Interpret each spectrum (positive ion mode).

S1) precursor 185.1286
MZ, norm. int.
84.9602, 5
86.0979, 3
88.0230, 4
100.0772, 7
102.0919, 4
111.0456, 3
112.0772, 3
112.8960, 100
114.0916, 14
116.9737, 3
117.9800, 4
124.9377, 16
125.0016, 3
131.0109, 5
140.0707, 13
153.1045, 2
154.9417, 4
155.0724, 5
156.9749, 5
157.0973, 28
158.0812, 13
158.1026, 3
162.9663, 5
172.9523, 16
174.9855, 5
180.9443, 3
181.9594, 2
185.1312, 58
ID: Tentative composition C9H17N2O2+. Some main peaks are unassigned, so the spectrum may be mixed. RT = 21 s

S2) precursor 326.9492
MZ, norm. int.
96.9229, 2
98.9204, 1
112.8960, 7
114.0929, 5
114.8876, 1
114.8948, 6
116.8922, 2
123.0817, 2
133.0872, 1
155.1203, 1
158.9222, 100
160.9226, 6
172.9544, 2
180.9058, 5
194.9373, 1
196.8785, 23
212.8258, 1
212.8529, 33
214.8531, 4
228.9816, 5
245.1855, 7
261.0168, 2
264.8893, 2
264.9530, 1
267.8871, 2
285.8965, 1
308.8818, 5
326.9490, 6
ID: Reads as inorganic or metal-containing ion. RT = 23 s

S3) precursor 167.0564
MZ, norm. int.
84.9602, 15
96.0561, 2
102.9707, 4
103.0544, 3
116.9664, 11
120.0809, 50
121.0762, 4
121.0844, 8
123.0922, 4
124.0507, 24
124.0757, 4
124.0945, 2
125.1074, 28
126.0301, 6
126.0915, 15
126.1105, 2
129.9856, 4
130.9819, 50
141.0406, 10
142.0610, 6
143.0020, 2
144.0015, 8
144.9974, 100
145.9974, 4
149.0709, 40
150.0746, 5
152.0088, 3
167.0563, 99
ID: Tentative composition C6H7N4O2+. The call may need more than this one scan. Some main peaks are unassigned, so the spectrum may be mixed. RT = 31 s

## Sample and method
Organism or sample type: Homo sapiens
Acquired on: Q Exactive
Study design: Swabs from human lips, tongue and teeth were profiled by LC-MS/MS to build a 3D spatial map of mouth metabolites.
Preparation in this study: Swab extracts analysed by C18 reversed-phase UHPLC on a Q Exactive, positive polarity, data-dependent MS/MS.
Method: C18 RP-UHPLC, Q Exactive, positive mode
Material: mouth swab
Dataset: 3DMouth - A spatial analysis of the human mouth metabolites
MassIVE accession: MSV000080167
